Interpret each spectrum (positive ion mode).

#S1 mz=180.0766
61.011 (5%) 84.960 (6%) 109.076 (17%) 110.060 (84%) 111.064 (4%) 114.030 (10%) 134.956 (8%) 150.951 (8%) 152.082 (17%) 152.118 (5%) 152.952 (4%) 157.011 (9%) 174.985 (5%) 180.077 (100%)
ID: By mass alone: 152.082 C7H10N3O+, 110.060 C6H8NO+, 109.076 C6H9N2+. Formula: undetermined. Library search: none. RT = 1.3 min

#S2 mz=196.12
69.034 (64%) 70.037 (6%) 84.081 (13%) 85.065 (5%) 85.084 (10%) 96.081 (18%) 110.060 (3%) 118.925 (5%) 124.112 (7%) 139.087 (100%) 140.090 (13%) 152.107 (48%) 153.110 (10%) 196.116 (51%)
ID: By mass alone: 152.107 C9H14NO+, 139.087 C7H11N2O+, 124.112 C8H14N+. Formula: undetermined. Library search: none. RT = 1.6 min

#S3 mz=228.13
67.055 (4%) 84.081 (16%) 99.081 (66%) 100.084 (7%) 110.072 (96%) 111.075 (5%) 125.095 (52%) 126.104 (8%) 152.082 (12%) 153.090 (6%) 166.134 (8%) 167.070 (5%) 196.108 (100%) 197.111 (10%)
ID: By mass alone: 110.072 C5H8N3+. Formula: undetermined. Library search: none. RT = 1.5 min

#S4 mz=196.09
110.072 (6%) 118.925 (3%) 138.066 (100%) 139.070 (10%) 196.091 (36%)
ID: By mass alone: 110.072 C5H8N3+. Formula: undetermined. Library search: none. RT = 1.4 min

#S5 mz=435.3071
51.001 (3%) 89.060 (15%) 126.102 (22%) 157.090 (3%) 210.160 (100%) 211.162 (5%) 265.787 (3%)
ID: By mass alone: 89.060 C4H9O2+. Formula: undetermined. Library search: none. RT = 1.3 min

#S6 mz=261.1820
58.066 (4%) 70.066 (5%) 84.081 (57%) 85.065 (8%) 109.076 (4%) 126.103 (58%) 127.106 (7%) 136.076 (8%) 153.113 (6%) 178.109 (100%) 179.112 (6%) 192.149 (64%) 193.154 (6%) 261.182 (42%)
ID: By mass alone: 153.113 C7H13N4+, 85.065 C5H9O+, 84.081 C5H10N+, 70.066 C4H8N+. Formula: undetermined. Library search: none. RT = 1.3 min

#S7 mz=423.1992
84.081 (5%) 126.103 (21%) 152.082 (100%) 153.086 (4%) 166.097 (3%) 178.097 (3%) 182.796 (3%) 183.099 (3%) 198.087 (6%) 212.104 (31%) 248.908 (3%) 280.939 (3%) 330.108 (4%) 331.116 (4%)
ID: By mass alone: 152.082 C7H10N3O+. Formula: undetermined. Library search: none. RT = 1.3 min

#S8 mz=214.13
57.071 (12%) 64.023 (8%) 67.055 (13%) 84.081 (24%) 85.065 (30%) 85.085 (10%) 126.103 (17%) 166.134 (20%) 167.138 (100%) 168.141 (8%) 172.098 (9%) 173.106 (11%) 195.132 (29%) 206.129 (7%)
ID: By mass alone: 172.098 C8H14NO3+, 166.134 C9H16N3+, 84.081 C5H10N+. Formula: undetermined. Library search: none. RT = 1.4 min

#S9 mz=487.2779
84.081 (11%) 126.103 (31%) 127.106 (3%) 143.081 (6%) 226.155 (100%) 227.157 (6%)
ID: By mass alone: 143.081 C6H11N2O2+, 84.081 C5H10N+. Formula: undetermined. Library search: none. RT = 1.3 min

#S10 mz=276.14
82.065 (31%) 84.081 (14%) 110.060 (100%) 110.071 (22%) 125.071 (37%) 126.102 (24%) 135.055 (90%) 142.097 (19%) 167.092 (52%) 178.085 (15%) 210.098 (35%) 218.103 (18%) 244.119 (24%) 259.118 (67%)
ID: By mass alone: 110.060 C6H8NO+, 84.081 C5H10N+, 82.065 C5H8N+. Formula: undetermined. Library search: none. RT = 1.3 min

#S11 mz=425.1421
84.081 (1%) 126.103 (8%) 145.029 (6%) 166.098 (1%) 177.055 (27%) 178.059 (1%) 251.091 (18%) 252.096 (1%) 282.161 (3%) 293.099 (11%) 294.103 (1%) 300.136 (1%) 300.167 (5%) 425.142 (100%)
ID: By mass alone: 84.081 C5H10N+. Formula: undetermined. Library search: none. RT = 1.5 min

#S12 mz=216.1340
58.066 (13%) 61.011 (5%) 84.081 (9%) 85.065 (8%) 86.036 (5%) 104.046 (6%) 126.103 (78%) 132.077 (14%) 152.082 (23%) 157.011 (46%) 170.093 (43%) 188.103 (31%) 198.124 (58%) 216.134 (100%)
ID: By mass alone: 170.093 C7H12N3O2+, 85.065 C5H9O+, 84.081 C5H10N+. Formula: undetermined. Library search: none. RT = 1.3 min

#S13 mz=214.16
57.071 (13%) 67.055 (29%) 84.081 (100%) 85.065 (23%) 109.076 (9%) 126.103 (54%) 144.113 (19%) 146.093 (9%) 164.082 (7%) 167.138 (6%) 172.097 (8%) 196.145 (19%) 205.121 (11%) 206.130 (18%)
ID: By mass alone: 84.081 C5H10N+, 67.055 C5H7+. Formula: undetermined. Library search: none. RT = 1.5 min

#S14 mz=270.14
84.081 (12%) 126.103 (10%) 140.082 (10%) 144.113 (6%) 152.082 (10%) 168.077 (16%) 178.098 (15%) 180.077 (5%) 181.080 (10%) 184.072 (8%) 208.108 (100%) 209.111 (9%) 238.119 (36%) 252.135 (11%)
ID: By mass alone: 152.082 C7H10N3O+, 144.113 C6H14N3O+, 140.082 C6H10N3O+. Formula: undetermined. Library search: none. RT = 1.5 min

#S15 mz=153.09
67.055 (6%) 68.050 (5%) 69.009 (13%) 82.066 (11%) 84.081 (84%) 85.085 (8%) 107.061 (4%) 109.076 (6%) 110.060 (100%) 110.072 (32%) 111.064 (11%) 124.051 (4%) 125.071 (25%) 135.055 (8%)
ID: By mass alone: 125.071 C6H9N2O+, 110.072 C5H8N3+, 110.060 C6H8NO+, 109.076 C6H9N2+, 84.081 C5H10N+, 82.066 C5H8N+. Formula: undetermined. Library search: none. RT = 1.3 min

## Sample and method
Sample origin: Euphorbiaceae
Instrument: Q-Exactive Plus
Preparation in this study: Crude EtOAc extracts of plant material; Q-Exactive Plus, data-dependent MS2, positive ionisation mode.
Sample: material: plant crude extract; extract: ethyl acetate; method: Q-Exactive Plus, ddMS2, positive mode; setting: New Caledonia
Data set: New Caledonian Euphorbiaceae part1
Keywords: euphorbiaceae, new-caledonia
Accession: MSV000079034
